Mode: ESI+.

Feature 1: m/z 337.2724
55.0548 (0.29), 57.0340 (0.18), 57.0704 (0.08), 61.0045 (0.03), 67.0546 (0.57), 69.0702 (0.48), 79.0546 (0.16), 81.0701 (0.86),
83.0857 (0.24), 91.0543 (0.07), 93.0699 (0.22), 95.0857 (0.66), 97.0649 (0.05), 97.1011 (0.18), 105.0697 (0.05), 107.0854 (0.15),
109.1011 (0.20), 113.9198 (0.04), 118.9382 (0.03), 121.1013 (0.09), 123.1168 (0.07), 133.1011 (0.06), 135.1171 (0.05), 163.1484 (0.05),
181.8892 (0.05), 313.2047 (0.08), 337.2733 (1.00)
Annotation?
Tentatively the lipid MG 18:2 (C21H38O4, [M+H-H2O]+). (p = 0.70). Retention time: 6.3 min.
Peak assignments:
337.2733 C21H37O3+ (precursor)
163.1484 C12H19+
135.1171 C10H15+
133.1011 C10H13+
123.1168 C9H15+
121.1013 C9H13+
109.1011 C8H13+
107.0854 C8H11+
105.0697 C8H9+
97.1011 C7H13+
97.0649 C6H9O+
95.0857 C7H11+
93.0699 C7H9+
91.0543 C7H7+
83.0857 C6H11+
81.0701 C6H9+
79.0546 C6H7+
69.0702 C5H9+
67.0546 C5H7+
57.0704 C4H9+
57.0340 C3H5O+
55.0548 C4H7+

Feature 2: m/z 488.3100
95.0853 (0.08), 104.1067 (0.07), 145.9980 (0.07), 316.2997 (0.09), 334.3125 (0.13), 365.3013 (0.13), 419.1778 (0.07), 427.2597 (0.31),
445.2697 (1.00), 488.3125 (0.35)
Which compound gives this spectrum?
C23H48NNaO6P+; most likely C23H48NO6P as [M+Na]+. No structure assigned. Likely class: Glycerophospholipids. (p = 0.86). Retention time: 6.4 min.
Peak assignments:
488.3125 C23H48NNaO6P+ (precursor)
445.2697 C21H43NaO6P+ (loss of C2H5N)
427.2597 C21H41NaO5P+ (loss of C2H7NO)
316.2997 C22H38N+
145.9980 C2H6NNaO3P+
104.1067 C5H14NO+
95.0853 C7H11+

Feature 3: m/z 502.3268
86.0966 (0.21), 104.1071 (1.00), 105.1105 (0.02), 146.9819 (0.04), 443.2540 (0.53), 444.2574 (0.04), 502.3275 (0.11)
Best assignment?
C24H50NNaO6P+; most likely C24H50NO6P as [M+Na]+. No structure assigned. Likely class: Glycerophospholipids. (p = 1.00). Retention time: 6.4 min.
Peak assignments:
502.3275 C24H50NNaO6P+ (precursor)
443.2540 C21H41NaO6P+ (loss of C3H9N)
104.1071 C5H14NO+
86.0966 C5H12N+

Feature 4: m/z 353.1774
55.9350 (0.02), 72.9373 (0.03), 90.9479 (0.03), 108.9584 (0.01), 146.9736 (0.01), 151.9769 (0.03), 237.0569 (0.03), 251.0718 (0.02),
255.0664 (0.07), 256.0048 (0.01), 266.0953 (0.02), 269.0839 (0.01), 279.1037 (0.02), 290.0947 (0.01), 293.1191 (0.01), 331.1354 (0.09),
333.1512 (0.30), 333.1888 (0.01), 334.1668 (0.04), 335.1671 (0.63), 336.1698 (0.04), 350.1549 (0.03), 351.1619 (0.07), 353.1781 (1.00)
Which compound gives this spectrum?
Neutral losses: H2O to 335.1671. Candidate ion formulas, none certain: C20H22FN4O+ 0.67. Top candidate: [M+H]+ of C20H21FN4O. Under C20H22FN4O+: fragments: 335.1671 C20H20FN4+, 237.0569 C13H6FN4+. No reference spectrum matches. Retention time: 6.4 min.

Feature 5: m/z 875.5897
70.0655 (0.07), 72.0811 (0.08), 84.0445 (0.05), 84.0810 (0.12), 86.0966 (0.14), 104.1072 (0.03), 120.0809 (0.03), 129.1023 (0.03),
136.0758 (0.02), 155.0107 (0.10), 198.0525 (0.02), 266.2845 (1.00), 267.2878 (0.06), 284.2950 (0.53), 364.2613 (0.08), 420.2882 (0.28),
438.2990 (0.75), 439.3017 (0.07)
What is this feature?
Ion formula probably C42H89N2O12P2+. (p = 0.58). Retention time: 6.4 min.
Peak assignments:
420.2882 C21H43NO5P+
364.2613 C18H39NO4P+
284.2950 C18H38NO+
266.2845 C18H36N+
155.0107 C3H8O5P+
86.0966 C5H12N+
84.0810 C5H10N+
84.0445 C4H6NO+
72.0811 C4H10N+
70.0655 C4H8N+

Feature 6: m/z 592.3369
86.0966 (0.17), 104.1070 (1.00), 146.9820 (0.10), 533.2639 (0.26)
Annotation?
Tentatively the lipid LPC 22:5 (C30H52NO7P, [M+Na]+). (p = 0.57). Retention time: 6.2 min.
Peak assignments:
533.2639 C27H43NaO7P+ (loss of C3H9N)
146.9820 C2H5NaO4P+
104.1070 C5H14NO+
86.0966 C5H12N+

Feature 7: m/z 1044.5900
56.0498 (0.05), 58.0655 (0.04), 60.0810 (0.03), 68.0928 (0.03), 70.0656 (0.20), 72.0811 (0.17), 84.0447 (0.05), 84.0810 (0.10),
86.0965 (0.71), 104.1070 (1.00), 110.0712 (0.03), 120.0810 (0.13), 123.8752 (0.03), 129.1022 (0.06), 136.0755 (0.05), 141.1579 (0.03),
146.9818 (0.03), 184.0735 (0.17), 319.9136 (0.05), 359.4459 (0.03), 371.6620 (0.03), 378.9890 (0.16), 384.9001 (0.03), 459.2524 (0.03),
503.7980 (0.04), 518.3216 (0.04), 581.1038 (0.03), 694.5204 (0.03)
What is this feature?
Fragments with one fitting formula: 129.1022 C6H13N2O+, 120.0810 C8H10N+, 104.1070 C5H14NO+, 86.0965 C5H12N+, 84.0810 C5H10N+, 72.0811 C4H10N+, 70.0656 C4H8N+. Often a marker: 104.1070 (choline), 70.0656 (proline immonium); isomers are possible. No confident formula. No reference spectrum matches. Retention time: 6.2 min.

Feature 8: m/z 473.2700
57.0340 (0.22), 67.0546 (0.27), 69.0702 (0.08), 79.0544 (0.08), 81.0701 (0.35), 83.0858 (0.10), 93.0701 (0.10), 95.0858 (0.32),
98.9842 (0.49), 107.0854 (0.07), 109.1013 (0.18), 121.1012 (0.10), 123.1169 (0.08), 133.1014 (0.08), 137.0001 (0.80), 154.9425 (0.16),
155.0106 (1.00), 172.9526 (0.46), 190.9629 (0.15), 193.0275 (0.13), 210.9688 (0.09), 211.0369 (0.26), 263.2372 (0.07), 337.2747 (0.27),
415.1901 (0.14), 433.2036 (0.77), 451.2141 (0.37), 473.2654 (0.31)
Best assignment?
Fragments with one fitting formula: 133.1014 C10H13+, 123.1169 C9H15+, 121.1012 C9H13+, 109.1013 C8H13+, 107.0854 C8H11+, 95.0858 C7H11+, 93.0701 C7H9+, 83.0858 C6H11+, 81.0701 C6H9+, 79.0544 C6H7+, 69.0702 C5H9+, 67.0546 C5H7+, 57.0340 C3H5O+. No confident formula. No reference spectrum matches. Retention time: 6.3 min.

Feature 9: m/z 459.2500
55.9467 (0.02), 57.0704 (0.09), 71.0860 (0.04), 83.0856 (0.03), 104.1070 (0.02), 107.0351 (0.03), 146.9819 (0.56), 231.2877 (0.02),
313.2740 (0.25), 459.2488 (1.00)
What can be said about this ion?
Ion formula probably C21H41NaO7P+. Likely class: Glycerophospholipids. (p = 0.59). Retention time: 6.2 min.
Chance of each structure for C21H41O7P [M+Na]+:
12% CCCCCCCCCCCCCCCC(=O)OCC(O)COP1(=O)OCCO1 (in silico)
88% not listed
Peak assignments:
459.2488 C21H41NaO7P+ (precursor)
313.2740 C19H37O3+
146.9819 C2H5NaO4P+
83.0856 C6H11+
71.0860 C5H11+
57.0704 C4H9+

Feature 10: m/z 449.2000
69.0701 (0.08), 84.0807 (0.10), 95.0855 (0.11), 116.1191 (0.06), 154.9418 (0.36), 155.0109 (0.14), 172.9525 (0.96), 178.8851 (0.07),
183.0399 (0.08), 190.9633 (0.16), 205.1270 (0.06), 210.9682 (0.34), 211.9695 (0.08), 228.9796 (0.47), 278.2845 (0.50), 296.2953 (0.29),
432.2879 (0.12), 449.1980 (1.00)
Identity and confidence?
Fragments with one fitting formula: 95.0855 C7H11+, 84.0807 C5H10N+, 69.0701 C5H9+. No confident formula. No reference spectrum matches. Retention time: 6.2 min.

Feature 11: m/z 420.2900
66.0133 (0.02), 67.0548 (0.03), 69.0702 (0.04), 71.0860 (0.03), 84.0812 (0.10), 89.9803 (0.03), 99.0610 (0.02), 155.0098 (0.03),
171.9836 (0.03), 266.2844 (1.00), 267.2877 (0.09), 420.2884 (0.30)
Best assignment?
Fragments with one fitting formula: 84.0812 C5H10N+. Candidate ion formulas, none certain: C28H38NO2+ 0.79. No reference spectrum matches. Retention time: 6.4 min.

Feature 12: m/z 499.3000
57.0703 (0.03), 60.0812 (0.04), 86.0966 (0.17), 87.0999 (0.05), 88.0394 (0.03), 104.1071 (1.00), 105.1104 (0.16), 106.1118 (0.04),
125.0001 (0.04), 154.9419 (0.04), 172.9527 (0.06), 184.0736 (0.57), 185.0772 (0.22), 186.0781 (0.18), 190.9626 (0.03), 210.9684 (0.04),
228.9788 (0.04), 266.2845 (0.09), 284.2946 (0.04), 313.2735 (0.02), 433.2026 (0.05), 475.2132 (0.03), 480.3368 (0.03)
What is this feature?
Fragments with one fitting formula: 104.1071 C5H14NO+, 86.0966 C5H12N+. Often a marker: 104.1071 (choline); isomers are possible. No confident formula. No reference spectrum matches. Retention time: 6.4 min.

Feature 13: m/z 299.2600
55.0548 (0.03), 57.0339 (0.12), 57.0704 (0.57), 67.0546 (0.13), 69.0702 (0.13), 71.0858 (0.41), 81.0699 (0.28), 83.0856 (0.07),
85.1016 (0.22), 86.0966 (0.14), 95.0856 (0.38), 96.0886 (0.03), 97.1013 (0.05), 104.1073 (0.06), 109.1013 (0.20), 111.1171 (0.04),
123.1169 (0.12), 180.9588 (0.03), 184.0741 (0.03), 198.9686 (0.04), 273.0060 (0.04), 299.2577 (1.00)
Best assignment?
Fragments with one fitting formula: 123.1169 C9H15+, 111.1171 C8H15+, 109.1013 C8H13+, 97.1013 C7H13+, 95.0856 C7H11+, 86.0966 C5H12N+, 85.1016 C6H13+, 83.0856 C6H11+, 81.0699 C6H9+, 71.0858 C5H11+, 69.0702 C5H9+, 67.0546 C5H7+, 57.0704 C4H9+, 57.0339 C3H5O+, 55.0548 C4H7+. No confident formula. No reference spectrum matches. Retention time: 6.2 min.

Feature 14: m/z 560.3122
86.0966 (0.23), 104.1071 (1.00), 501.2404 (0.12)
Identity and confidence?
Likely the lipid LPC 18:1 (C26H52NO7P, [M+K]+). (p = 0.89). Retention time: 6.4 min.
Peak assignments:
501.2404 C23H43KO7P+ (loss of C3H9N)
104.1071 C5H14NO+
86.0966 C5H12N+

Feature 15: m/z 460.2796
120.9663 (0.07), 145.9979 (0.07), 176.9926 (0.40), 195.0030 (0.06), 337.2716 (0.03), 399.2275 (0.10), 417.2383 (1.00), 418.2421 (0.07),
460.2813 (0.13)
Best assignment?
Tentatively the lipid LPE O-16:1 (C21H44NO6P, [M+Na]+). (p = 0.54). Retention time: 6.3 min.
Peak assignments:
460.2813 C21H44NNaO6P+ (precursor)
417.2383 C19H39NaO6P+ (loss of C2H5N)
399.2275 C19H37NaO5P+ (loss of C2H7NO)
195.0030 C3H9NaO6P+
176.9926 C3H7NaO5P+
145.9979 C2H6NNaO3P+

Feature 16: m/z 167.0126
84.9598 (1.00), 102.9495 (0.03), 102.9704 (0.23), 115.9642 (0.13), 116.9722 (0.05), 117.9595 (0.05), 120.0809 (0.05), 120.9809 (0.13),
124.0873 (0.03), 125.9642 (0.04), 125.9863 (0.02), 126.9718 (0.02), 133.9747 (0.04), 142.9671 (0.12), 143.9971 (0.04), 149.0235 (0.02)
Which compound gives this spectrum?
Likely inorganic or metal-containing ion. (p = 0.80). Retention time: 6.3 min.

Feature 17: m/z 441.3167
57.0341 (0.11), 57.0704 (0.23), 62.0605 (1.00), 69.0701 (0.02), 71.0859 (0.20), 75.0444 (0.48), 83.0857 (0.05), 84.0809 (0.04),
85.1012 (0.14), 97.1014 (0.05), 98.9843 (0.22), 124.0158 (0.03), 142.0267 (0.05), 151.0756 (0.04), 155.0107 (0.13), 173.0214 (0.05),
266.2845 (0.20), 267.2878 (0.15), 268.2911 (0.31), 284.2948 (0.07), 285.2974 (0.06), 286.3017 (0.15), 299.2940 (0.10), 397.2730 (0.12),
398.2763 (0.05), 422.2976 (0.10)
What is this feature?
Fragments with one fitting formula: 85.1012 C6H13+, 75.0444 C3H7O2+, 71.0859 C5H11+, 62.0605 C2H8NO+, 57.0704 C4H9+, 57.0341 C3H5O+. No confident formula. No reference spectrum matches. Retention time: 6.3 min.

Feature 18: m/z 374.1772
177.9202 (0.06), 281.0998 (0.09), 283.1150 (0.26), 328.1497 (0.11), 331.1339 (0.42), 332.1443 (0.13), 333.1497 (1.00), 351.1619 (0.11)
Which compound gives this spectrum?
Likely metal adduct ion. (p = 0.58). Retention time: 6.3 min.

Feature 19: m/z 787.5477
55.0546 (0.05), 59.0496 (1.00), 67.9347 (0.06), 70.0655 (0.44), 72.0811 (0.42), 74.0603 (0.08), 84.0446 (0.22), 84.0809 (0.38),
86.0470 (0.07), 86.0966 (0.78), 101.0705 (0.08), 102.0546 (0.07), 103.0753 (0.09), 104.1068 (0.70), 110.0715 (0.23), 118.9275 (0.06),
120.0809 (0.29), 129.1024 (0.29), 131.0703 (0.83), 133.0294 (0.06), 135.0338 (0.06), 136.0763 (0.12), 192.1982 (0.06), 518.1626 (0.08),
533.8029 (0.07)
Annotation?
Ion formula probably C46H79N2O4S2+. This ion alone may not settle the call. (p = 0.68). Retention time: 6.2 min.
Peak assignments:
136.0763 C8H10NO+
133.0294 C8H5O2+
131.0703 C6H11O3+
129.1024 C6H13N2O+
120.0809 C8H10N+
104.1068 C5H14NO+
103.0753 C5H11O2+
102.0546 C4H8NO2+
101.0705 C4H9N2O+
86.0966 C5H12N+
84.0809 C5H10N+
84.0446 C4H6NO+
74.0603 C3H8NO+
72.0811 C4H10N+
70.0655 C4H8N+
59.0496 C3H7O+
55.0546 C4H7+

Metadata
Source: Mus musculus
Instrument: Q Exactive
Sample: extract: methanol-water (1:1); method: reverse phase C18, positive ESI, Q Exactive; material: caecum
Study: ABX 3D Mouse Plates 1-16
